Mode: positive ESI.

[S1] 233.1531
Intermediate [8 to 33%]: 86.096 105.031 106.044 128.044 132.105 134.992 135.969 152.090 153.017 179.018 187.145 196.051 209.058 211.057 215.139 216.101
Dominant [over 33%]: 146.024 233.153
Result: By mass alone: 86.096 C5H12N+. Often a marker: 86.096 (leucine or isoleucine immonium); isomers are possible. Formula: undetermined. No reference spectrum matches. Retention time: 0.6 min.

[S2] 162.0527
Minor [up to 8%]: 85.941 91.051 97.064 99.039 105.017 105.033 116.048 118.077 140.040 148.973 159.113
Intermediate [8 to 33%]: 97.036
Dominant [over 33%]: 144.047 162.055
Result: By mass alone: 116.048 C8H6N+, 105.017 C3H5O4+. Formula: undetermined. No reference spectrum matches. Retention time: 0.8 min.

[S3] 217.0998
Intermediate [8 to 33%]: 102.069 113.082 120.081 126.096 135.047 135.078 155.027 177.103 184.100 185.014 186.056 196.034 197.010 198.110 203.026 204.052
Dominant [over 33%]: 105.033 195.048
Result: Mass differences fit CH5N to 186.056. Formula: undetermined. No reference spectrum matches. Retention time: 0.6 min.

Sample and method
Source: Homo sapiens
Instrument: maXis
Material: feces
Study: Danone fermentation study
Tags: fecal, fermentation, fermented foods
